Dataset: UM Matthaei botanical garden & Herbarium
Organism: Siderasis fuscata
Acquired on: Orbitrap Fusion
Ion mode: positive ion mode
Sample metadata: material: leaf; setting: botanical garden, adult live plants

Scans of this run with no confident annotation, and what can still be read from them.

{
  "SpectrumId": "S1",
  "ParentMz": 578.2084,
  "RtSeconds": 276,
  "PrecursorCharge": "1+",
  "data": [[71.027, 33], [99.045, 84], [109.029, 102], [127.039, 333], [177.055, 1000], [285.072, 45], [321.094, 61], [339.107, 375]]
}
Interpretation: [M+NH4]+ of C24H32O15; a weak lead is COc1cc(C=CC(=O)OCC2OC(CO)(OC3OC(COC(C)=O)C(O)C(O)C3O)C(O)C2O)ccc1O or something close to it. Class: Cinnamic acids and derivatives.
Assigned peaks: m/z 339.107 C16H19O8+ | m/z 177.055 C10H9O3+ | m/z 127.039 C6H7O3+ | m/z 109.029 C6H5O2+ | m/z 99.045 C5H7O2+
Candidates for C24H32O15 [M+NH4]+, with the chance of each: 0.23 COc1cc(C=CC(=O)OCC2OC(CO)(OC3OC(COC(C)=O)C(O)C(O)C3O)C(O)C2O)ccc1O | 0.77 none of these

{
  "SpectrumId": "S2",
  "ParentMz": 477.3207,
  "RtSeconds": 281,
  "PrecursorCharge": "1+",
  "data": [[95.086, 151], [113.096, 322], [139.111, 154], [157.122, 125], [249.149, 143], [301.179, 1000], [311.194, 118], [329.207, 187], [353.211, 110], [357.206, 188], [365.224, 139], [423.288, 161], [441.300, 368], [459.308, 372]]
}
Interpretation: [M+H-H2O]+ of C28H46O7; a weak lead is Makisteron-A, CC(CC(O)C(C)(O)C1CCC2(O)C3=CC(=O)C4CC(O)C(O)CC4(C)C3CCC12C)C(C)(C)O or something close to it. Class: Steroids and steroid derivatives.
Assigned peaks: m/z 441.300 C28H41O4+ (loss of 2 H2O) | m/z 423.288 C28H39O3+ (loss of 3 H2O) | m/z 301.179 C19H25O3+ | m/z 249.149 C15H21O3+ | m/z 157.122 C9H17O2+ | m/z 139.111 C9H15O+ | m/z 113.096 C7H13O+ | m/z 95.086 C7H11+
Candidates, with the chance of each: 0.27 Makisteron-A, CC(CC(O)C(C)(O)C1CCC2(O)C3=CC(=O)C4CC(O)C(O)CC4(C)C3CCC12C)C(C)(C)O as [M+H-H2O]+ | 0.07 makisterone B, CC(CO)C(C)CC(O)C(C)(O)C1CCC2(O)C3=CC(=O)C4CC(O)C(O)CC4(C)C3CCC12C as [M+H-H2O]+ | 0.06 CC(C)C(C)C1OC1C(C)(O)C1CCC2(O)C3=CC(=O)C4CC(O)C(O)CC4(C)C3CCC12C as [M+H]+ | 0.03 CC(C)(O)CCCC(O)C(C)(O)C1CCC2(O)C3=CC(=O)C4CC(O)C(O)CC4(C)C3CCC12C as [M+H-H2O]+ (in silico) | 0.57 none of these

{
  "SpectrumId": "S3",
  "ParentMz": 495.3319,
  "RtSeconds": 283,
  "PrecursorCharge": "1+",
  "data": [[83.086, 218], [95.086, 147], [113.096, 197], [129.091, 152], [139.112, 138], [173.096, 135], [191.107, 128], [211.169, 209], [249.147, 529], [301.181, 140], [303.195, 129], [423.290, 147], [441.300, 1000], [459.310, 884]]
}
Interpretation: Ion C28H47O7+, likely [M+H]+ of C28H46O7; structure open. Class: Steroids and steroid derivatives.
Assigned peaks: m/z 459.310 C28H43O5+ (loss of 2 H2O) | m/z 441.300 C28H41O4+ (loss of 3 H2O) | m/z 423.290 C28H39O3+ (loss of H8O4) | m/z 303.195 C19H27O3+ | m/z 211.169 C13H23O2+ | m/z 191.107 C12H15O2+ | m/z 173.096 C12H13O+ | m/z 139.112 C9H15O+ | m/z 129.091 C7H13O2+ | m/z 113.096 C7H13O+ | m/z 95.086 C7H11+ | m/z 83.086 C6H11+
Candidates for C28H46O7 [M+H]+, with the chance of each: 0.11 Makisteron-A, CC(CC(O)C(C)(O)C1CCC2(O)C3=CC(=O)C4CC(O)C(O)CC4(C)C3CCC12C)C(C)(C)O | 0.05 makisterone B, CC(CO)C(C)CC(O)C(C)(O)C1CCC2(O)C3=CC(=O)C4CC(O)C(O)CC4(C)C3CCC12C | 0.05 Panuosterone, CC(C)C(C)(O)CC(O)C(C)(O)C1CCC2(O)C3=CC(=O)C4CC(O)C(O)CC4(C)C3CCC12C | 0.03 CC(CC(C)(C)O)C(O)C(C)(O)C1CCC2(O)C3=CC(=O)C4CC(O)C(O)CC4(C)C3CCC12C | 0.76 none of these

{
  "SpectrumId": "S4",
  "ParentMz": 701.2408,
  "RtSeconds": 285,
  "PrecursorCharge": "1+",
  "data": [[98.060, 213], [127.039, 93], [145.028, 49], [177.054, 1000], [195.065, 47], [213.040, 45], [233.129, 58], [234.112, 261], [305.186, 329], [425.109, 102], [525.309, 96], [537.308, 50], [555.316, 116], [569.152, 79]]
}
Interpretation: Tentative composition C33H42NaO15+. This scan alone may not settle the call.
Assigned peaks: m/z 569.152 C25H29O15+ | m/z 425.109 C19H21O11+ | m/z 213.040 C9H9O6+ | m/z 195.065 C10H11O4+ | m/z 177.054 C10H9O3+ | m/z 145.028 C9H5O2+ | m/z 127.039 C6H7O3+

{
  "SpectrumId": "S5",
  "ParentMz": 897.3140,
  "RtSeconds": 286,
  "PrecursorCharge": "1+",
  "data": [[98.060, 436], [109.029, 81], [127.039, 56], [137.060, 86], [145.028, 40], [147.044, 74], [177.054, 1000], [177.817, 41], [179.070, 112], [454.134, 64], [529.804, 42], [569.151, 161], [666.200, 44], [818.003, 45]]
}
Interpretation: Fragments with one fitting formula: 109.029 C6H5O2+, 98.060 C5H8NO+.

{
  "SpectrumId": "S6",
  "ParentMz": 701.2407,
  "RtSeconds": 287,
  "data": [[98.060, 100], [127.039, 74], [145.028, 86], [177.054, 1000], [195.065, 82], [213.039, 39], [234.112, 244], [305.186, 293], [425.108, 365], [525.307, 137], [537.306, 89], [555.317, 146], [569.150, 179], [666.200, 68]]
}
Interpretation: Tentative composition C33H42NaO15+. This scan alone may not settle the call.
Assigned peaks: m/z 195.065 C10H11O4+ | m/z 177.054 C10H9O3+ | m/z 145.028 C9H5O2+ | m/z 127.039 C6H7O3+

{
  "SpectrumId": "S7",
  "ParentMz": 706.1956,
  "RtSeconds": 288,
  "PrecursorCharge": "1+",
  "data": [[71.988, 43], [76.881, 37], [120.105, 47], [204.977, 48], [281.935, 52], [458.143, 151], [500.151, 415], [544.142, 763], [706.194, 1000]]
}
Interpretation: Tentative composition C30H37NNaO17+. This ion alone may not settle the call.
Assigned peaks: m/z 706.194 precursor | m/z 544.142 C24H27NNaO12+ | m/z 500.151 C23H27NNaO10+ | m/z 281.935 C3HNNaO13+

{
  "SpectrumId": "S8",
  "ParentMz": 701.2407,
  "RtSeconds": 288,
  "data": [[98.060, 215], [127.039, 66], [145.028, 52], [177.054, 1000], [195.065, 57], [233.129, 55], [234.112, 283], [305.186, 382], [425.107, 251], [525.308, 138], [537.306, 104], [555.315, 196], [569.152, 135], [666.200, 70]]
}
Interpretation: Tentative composition C33H42NaO15+. This scan alone may not settle the call.
Assigned peaks: m/z 569.152 C25H29O15+ | m/z 195.065 C10H11O4+ | m/z 177.054 C10H9O3+ | m/z 145.028 C9H5O2+ | m/z 127.039 C6H7O3+

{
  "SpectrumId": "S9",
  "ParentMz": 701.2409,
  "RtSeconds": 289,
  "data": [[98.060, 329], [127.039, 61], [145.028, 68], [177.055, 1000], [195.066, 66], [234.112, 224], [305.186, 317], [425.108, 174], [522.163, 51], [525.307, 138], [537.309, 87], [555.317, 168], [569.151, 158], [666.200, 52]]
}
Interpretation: Tentative composition C33H42NaO15+. This scan alone may not settle the call.
Assigned peaks: m/z 195.066 C10H11O4+ | m/z 177.055 C10H9O3+ | m/z 145.028 C9H5O2+ | m/z 127.039 C6H7O3+

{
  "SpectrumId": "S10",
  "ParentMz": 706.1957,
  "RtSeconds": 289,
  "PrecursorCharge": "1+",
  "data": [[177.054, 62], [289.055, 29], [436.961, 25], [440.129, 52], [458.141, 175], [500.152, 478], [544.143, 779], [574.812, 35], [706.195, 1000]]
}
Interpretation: Neutral losses: C6H10O5 to 544.143. Formula candidates: C30H37NNaO17+, score 0.52; C25H41NO20P+, score 0.40. If right, neutral C30H37NO17, [M+Na]+. Assuming C30H37NNaO17+: peaks explained: 500.152 C23H27NNaO10+, 458.141 C21H25NNaO9+, 177.054 C10H9O3+.

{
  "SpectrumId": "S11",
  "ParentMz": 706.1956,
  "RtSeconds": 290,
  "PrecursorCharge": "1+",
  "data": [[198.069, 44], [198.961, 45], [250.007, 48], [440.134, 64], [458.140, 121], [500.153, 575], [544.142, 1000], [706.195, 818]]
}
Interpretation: Tentative composition C30H37NNaO17+. This ion alone may not settle the call.
Assigned peaks: m/z 706.195 precursor | m/z 544.142 C24H27NNaO12+ | m/z 458.140 C18H27NaO12+• | m/z 440.134 C23H22NO8+

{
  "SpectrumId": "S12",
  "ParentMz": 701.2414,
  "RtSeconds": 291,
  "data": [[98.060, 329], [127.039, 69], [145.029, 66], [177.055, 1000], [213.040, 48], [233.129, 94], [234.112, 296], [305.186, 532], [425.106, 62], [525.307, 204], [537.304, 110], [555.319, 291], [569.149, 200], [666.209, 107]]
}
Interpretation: Tentative composition C33H42NaO15+. This scan alone may not settle the call.

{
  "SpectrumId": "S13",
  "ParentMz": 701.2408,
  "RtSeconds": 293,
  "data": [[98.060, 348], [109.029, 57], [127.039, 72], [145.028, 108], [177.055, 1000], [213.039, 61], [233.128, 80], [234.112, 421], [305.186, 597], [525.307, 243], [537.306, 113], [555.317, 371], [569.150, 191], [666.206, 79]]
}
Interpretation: Tentative composition C33H42NaO15+. This scan alone may not settle the call.

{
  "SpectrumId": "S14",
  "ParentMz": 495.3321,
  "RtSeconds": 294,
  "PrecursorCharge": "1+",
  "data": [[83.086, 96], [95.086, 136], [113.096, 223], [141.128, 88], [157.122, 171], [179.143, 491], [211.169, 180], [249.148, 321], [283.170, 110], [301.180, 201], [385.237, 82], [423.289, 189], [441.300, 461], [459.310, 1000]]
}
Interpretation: [M+H]+ of C28H46O7; a weak lead is Makisteron-A, CC(CC(O)C(C)(O)C1CCC2(O)C3=CC(=O)C4CC(O)C(O)CC4(C)C3CCC12C)C(C)(C)O or something close to it. Class: Steroids and steroid derivatives.
Assigned peaks: m/z 459.310 C28H43O5+ (loss of 2 H2O) | m/z 441.300 C28H41O4+ (loss of 3 H2O) | m/z 423.289 C28H39O3+ (loss of H8O4) | m/z 249.148 C15H21O3+ | m/z 211.169 C13H23O2+ | m/z 179.143 C12H19O+ | m/z 157.122 C9H17O2+ | m/z 141.128 C9H17O+ | m/z 113.096 C7H13O+ | m/z 95.086 C7H11+ | m/z 83.086 C6H11+
Candidates for C28H46O7 [M+H]+, with the chance of each: 0.11 Makisteron-A, CC(CC(O)C(C)(O)C1CCC2(O)C3=CC(=O)C4CC(O)C(O)CC4(C)C3CCC12C)C(C)(C)O | 0.05 makisterone B, CC(CO)C(C)CC(O)C(C)(O)C1CCC2(O)C3=CC(=O)C4CC(O)C(O)CC4(C)C3CCC12C | 0.05 Panuosterone, CC(C)C(C)(O)CC(O)C(C)(O)C1CCC2(O)C3=CC(=O)C4CC(O)C(O)CC4(C)C3CCC12C | 0.03 CC(CC(C)(C)O)C(O)C(C)(O)C1CCC2(O)C3=CC(=O)C4CC(O)C(O)CC4(C)C3CCC12C | 0.76 none of these

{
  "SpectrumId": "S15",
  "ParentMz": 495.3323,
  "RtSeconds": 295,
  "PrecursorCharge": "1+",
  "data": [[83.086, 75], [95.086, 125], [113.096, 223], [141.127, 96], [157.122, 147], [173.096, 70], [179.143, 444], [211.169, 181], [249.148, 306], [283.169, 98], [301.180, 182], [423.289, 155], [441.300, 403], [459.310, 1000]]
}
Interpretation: [M+H]+ of C28H46O7; a weak lead is Makisteron-A, CC(CC(O)C(C)(O)C1CCC2(O)C3=CC(=O)C4CC(O)C(O)CC4(C)C3CCC12C)C(C)(C)O or something close to it. Class: Steroids and steroid derivatives.
Assigned peaks: m/z 459.310 C28H43O5+ (loss of 2 H2O) | m/z 441.300 C28H41O4+ (loss of 3 H2O) | m/z 423.289 C28H39O3+ (loss of H8O4) | m/z 249.148 C15H21O3+ | m/z 211.169 C13H23O2+ | m/z 179.143 C12H19O+ | m/z 173.096 C12H13O+ | m/z 157.122 C9H17O2+ | m/z 141.127 C9H17O+ | m/z 113.096 C7H13O+ | m/z 95.086 C7H11+ | m/z 83.086 C6H11+
Candidates for C28H46O7 [M+H]+, with the chance of each: 0.11 Makisteron-A, CC(CC(O)C(C)(O)C1CCC2(O)C3=CC(=O)C4CC(O)C(O)CC4(C)C3CCC12C)C(C)(C)O | 0.05 makisterone B, CC(CO)C(C)CC(O)C(C)(O)C1CCC2(O)C3=CC(=O)C4CC(O)C(O)CC4(C)C3CCC12C | 0.05 Panuosterone, CC(C)C(C)(O)CC(O)C(C)(O)C1CCC2(O)C3=CC(=O)C4CC(O)C(O)CC4(C)C3CCC12C | 0.03 CC(CC(C)(C)O)C(O)C(C)(O)C1CCC2(O)C3=CC(=O)C4CC(O)C(O)CC4(C)C3CCC12C | 0.76 none of these

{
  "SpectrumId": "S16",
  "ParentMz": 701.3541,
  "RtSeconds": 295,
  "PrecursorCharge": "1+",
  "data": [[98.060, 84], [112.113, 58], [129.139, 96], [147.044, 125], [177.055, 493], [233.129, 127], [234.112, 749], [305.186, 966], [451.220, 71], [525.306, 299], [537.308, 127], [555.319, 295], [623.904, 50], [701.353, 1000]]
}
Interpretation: Tentatively COc1cc(C=CC(=O)NCCCNCCCCN(CCCNC(=O)C=Cc2ccc(O)c(OC)c2)C(=O)C=Cc2ccc(O)cc2)ccc1O (C39H48N4O8, [M+H]+). Class: Cinnamic acids and derivatives.
Assigned peaks: m/z 701.353 precursor | m/z 555.319 C30H43N4O6+ | m/z 537.308 C30H41N4O5+ | m/z 525.306 C29H41N4O5+ | m/z 451.220 C21H31N4O7+ | m/z 305.186 C17H25N2O3+ | m/z 234.112 C13H16NO3+ | m/z 233.129 C13H17N2O2+ | m/z 177.055 C10H9O3+ | m/z 147.044 C9H7O2+ | m/z 129.139 C7H17N2+ | m/z 112.113 C7H14N+ | m/z 98.060 C5H8NO+
Candidates for C39H48N4O8 [M+H]+, with the chance of each: 0.68 COc1cc(C=CC(=O)NCCCNCCCCN(CCCNC(=O)C=Cc2ccc(O)c(OC)c2)C(=O)C=Cc2ccc(O)cc2)ccc1O | 0.03 COc1cc(C=CC(=O)NCCCNCCCCN(CCCNC(=O)C=Cc2ccc(O)cc2)C(=O)C=Cc2ccc(O)c(OC)c2)ccc1O (in silico) | 0.29 none of these

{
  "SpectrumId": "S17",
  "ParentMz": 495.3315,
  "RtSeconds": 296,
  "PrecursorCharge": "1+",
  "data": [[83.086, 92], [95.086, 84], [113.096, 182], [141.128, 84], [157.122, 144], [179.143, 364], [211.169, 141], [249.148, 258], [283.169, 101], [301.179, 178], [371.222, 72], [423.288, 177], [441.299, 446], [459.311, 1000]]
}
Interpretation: [M+H]+ of C28H46O7; a weak lead is Makisteron-A, CC(CC(O)C(C)(O)C1CCC2(O)C3=CC(=O)C4CC(O)C(O)CC4(C)C3CCC12C)C(C)(C)O or something close to it. Class: Steroids and steroid derivatives.
Assigned peaks: m/z 459.311 C28H43O5+ (loss of 2 H2O) | m/z 441.299 C28H41O4+ (loss of 3 H2O) | m/z 423.288 C28H39O3+ (loss of H8O4) | m/z 249.148 C15H21O3+ | m/z 211.169 C13H23O2+ | m/z 179.143 C12H19O+ | m/z 157.122 C9H17O2+ | m/z 141.128 C9H17O+ | m/z 113.096 C7H13O+ | m/z 95.086 C7H11+ | m/z 83.086 C6H11+
Candidates for C28H46O7 [M+H]+, with the chance of each: 0.11 Makisteron-A, CC(CC(O)C(C)(O)C1CCC2(O)C3=CC(=O)C4CC(O)C(O)CC4(C)C3CCC12C)C(C)(C)O | 0.05 makisterone B, CC(CO)C(C)CC(O)C(C)(O)C1CCC2(O)C3=CC(=O)C4CC(O)C(O)CC4(C)C3CCC12C | 0.05 Panuosterone, CC(C)C(C)(O)CC(O)C(C)(O)C1CCC2(O)C3=CC(=O)C4CC(O)C(O)CC4(C)C3CCC12C | 0.03 CC(CC(C)(C)O)C(O)C(C)(O)C1CCC2(O)C3=CC(=O)C4CC(O)C(O)CC4(C)C3CCC12C | 0.76 none of these

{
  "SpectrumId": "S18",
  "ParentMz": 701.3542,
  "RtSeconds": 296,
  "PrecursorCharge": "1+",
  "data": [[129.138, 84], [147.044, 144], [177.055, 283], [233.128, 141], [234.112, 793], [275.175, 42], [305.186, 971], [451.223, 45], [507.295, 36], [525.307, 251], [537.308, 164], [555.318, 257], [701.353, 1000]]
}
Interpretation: Tentatively COc1cc(C=CC(=O)NCCCNCCCCN(CCCNC(=O)C=Cc2ccc(O)c(OC)c2)C(=O)C=Cc2ccc(O)cc2)ccc1O (C39H48N4O8, [M+H]+). Class: Cinnamic acids and derivatives.
Assigned peaks: m/z 701.353 precursor | m/z 555.318 C30H43N4O6+ | m/z 537.308 C30H41N4O5+ | m/z 525.307 C29H41N4O5+ | m/z 451.223 C26H31N2O5+ | m/z 305.186 C17H25N2O3+ | m/z 275.175 C16H23N2O2+ | m/z 234.112 C13H16NO3+ | m/z 233.128 C13H17N2O2+ | m/z 177.055 C10H9O3+ | m/z 147.044 C9H7O2+ | m/z 129.138 C7H17N2+
Candidates for C39H48N4O8 [M+H]+, with the chance of each: 0.68 COc1cc(C=CC(=O)NCCCNCCCCN(CCCNC(=O)C=Cc2ccc(O)c(OC)c2)C(=O)C=Cc2ccc(O)cc2)ccc1O | 0.03 COc1cc(C=CC(=O)NCCCNCCCCN(CCCNC(=O)C=Cc2ccc(O)cc2)C(=O)C=Cc2ccc(O)c(OC)c2)ccc1O (in silico) | 0.29 none of these

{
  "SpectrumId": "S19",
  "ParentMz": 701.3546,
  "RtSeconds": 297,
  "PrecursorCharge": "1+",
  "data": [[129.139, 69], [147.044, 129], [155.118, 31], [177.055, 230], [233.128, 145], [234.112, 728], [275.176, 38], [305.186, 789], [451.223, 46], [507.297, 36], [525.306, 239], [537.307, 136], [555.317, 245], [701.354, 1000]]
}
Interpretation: Tentatively COc1cc(C=CC(=O)NCCCNCCCCN(CCCNC(=O)C=Cc2ccc(O)c(OC)c2)C(=O)C=Cc2ccc(O)cc2)ccc1O (C39H48N4O8, [M+H]+). Class: Cinnamic acids and derivatives.
Assigned peaks: m/z 701.354 precursor | m/z 555.317 C30H43N4O6+ | m/z 537.307 C30H41N4O5+ | m/z 525.306 C29H41N4O5+ | m/z 451.223 C26H31N2O5+ | m/z 305.186 C17H25N2O3+ | m/z 275.176 C16H23N2O2+ | m/z 234.112 C13H16NO3+ | m/z 233.128 C13H17N2O2+ | m/z 177.055 C10H9O3+ | m/z 147.044 C9H7O2+ | m/z 129.139 C7H17N2+
Candidates for C39H48N4O8 [M+H]+, with the chance of each: 0.68 COc1cc(C=CC(=O)NCCCNCCCCN(CCCNC(=O)C=Cc2ccc(O)c(OC)c2)C(=O)C=Cc2ccc(O)cc2)ccc1O | 0.03 COc1cc(C=CC(=O)NCCCNCCCCN(CCCNC(=O)C=Cc2ccc(O)cc2)C(=O)C=Cc2ccc(O)c(OC)c2)ccc1O (in silico) | 0.29 none of these

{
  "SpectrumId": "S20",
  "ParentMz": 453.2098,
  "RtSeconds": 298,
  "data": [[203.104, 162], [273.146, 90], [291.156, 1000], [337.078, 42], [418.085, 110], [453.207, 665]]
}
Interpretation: Tentative composition C21H34NaO9+.
Assigned peaks: m/z 453.207 precursor | m/z 291.156 C15H24NaO4+ | m/z 273.146 C15H22NaO3+ | m/z 203.104 C11H16NaO2+

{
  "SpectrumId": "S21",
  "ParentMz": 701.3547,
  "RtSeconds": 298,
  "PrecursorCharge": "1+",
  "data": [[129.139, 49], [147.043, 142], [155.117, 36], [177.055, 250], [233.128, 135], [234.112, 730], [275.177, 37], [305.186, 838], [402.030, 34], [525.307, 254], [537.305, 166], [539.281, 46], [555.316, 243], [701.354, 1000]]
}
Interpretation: Tentatively COc1cc(C=CC(=O)NCCCNCCCCN(CCCNC(=O)C=Cc2ccc(O)c(OC)c2)C(=O)C=Cc2ccc(O)cc2)ccc1O (C39H48N4O8, [M+H]+). Class: Cinnamic acids and derivatives.
Assigned peaks: m/z 701.354 precursor | m/z 555.316 C30H43N4O6+ | m/z 525.307 C29H41N4O5+ | m/z 305.186 C17H25N2O3+ | m/z 275.177 C16H23N2O2+ | m/z 234.112 C13H16NO3+ | m/z 233.128 C13H17N2O2+ | m/z 177.055 C10H9O3+ | m/z 155.117 C8H15N2O+ | m/z 129.139 C7H17N2+
Candidates for C39H48N4O8 [M+H]+, with the chance of each: 0.68 COc1cc(C=CC(=O)NCCCNCCCCN(CCCNC(=O)C=Cc2ccc(O)c(OC)c2)C(=O)C=Cc2ccc(O)cc2)ccc1O | 0.03 COc1cc(C=CC(=O)NCCCNCCCCN(CCCNC(=O)C=Cc2ccc(O)cc2)C(=O)C=Cc2ccc(O)c(OC)c2)ccc1O (in silico) | 0.29 none of these

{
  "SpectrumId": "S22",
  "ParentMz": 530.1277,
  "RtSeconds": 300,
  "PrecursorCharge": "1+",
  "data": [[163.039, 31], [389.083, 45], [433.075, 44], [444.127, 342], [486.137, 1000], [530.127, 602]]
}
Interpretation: Neutral losses: CO2 to 486.137, C3H2O3 to 444.127. Formula candidates: C23H25NNaO12+, score 0.53; C18H29NO15P+, score 0.34. If right, neutral C23H25NO12, [M+Na]+. Assuming C23H25NNaO12+: peaks explained: 486.137 C22H25NNaO10+, 444.127 C20H23NNaO9+, 389.083 C17H18NaO9+.

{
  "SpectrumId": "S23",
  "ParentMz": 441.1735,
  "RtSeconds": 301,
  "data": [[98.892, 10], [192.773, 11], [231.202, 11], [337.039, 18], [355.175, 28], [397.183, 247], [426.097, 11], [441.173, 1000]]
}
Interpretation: Tentative composition C19H30NaO10+.
Assigned peaks: m/z 441.173 precursor | m/z 397.183 C18H30NaO8+ (loss of CO2) | m/z 355.175 C18H27O7+ (loss of CH3NaO3)

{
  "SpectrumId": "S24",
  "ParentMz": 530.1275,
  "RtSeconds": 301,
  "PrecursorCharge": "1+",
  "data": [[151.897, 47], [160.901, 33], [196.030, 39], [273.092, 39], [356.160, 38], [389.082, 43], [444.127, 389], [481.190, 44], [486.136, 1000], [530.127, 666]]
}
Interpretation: Neutral losses: CO2 to 486.136, C3H2O3 to 444.127.

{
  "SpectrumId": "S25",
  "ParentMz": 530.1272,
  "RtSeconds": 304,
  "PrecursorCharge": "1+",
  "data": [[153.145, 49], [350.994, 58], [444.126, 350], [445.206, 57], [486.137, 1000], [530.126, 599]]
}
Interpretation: Neutral losses: CO2 to 486.137, C3H2O3 to 444.126.

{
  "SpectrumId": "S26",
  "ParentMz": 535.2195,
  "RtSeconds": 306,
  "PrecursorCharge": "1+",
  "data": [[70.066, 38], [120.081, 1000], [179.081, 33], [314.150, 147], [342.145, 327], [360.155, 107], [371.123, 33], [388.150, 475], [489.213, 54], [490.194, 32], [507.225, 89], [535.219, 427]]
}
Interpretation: Tentative composition C28H31N4O7+.
Assigned peaks: m/z 535.219 precursor | m/z 507.225 C27H31N4O6+ (loss of CO) | m/z 489.213 C27H29N4O5+ (loss of CH2O2) | m/z 388.150 C19H22N3O6+ | m/z 360.155 C18H22N3O5+ | m/z 342.145 C18H20N3O4+ | m/z 314.150 C17H20N3O3+ | m/z 120.081 C8H10N+

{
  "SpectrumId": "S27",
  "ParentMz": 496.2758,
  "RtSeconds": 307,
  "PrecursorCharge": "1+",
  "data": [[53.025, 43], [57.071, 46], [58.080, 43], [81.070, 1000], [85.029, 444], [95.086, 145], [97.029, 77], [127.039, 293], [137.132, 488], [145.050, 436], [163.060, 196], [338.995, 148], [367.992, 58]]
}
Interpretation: [M+NH4]+ of C22H38O11; a weak lead is Jasminoside N, CC(C)=CCCC(C)=CCOC1OC(COC2OC(CO)C(O)C(O)C2O)C(O)C(O)C1O or something close to it. Class: Prenol lipids.
Assigned peaks: m/z 163.060 C6H11O5+ | m/z 145.050 C6H9O4+ | m/z 137.132 C10H17+ | m/z 127.039 C6H7O3+ | m/z 97.029 C5H5O2+ | m/z 95.086 C7H11+ | m/z 85.029 C4H5O2+ | m/z 81.070 C6H9+ | m/z 57.071 C4H9+
Candidates for C22H38O11 [M+NH4]+, with the chance of each: 0.12 Jasminoside N, CC(C)=CCCC(C)=CCOC1OC(COC2OC(CO)C(O)C(O)C2O)C(O)C(O)C1O | 0.09 C=CC(C)(CCC=C(C)C)OC1OC(CO)C(OC2OC(CO)C(O)C(O)C2O)C(O)C1O | 0.06 CC(C)=CCCC(C)=CCOC1OC(CO)C(OC2OC(CO)C(O)C(O)C2O)C(O)C1O | 0.03 C=CC(C)(CCC=C(C)C)OC1OC(COC2OC(CO)C(O)C(O)C2O)C(O)C(O)C1O (in silico) | 0.70 none of these

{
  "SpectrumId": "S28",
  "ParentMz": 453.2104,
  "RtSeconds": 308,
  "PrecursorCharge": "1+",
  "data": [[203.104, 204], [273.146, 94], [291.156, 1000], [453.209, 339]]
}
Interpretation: Tentative composition C21H34NaO9+.
Assigned peaks: m/z 453.209 precursor | m/z 291.156 C15H24NaO4+ | m/z 273.146 C15H22NaO3+ | m/z 203.104 C11H16NaO2+

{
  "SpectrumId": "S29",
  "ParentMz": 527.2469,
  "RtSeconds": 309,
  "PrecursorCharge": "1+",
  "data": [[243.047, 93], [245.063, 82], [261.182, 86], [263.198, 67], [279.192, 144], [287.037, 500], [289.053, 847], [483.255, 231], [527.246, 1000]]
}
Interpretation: Ion C24H40NaO11+, likely [M+Na]+ of C24H40O11; structure open.
Assigned peaks: m/z 527.246 precursor | m/z 483.255 C23H40NaO9+ (loss of CO2) | m/z 289.053 C9H14NaO9+ | m/z 287.037 C9H12NaO9+ | m/z 279.192 C15H28NaO3+ | m/z 263.198 C15H28NaO2+ | m/z 261.182 C15H26NaO2+ | m/z 245.063 C8H14NaO7+ | m/z 243.047 C8H12NaO7+
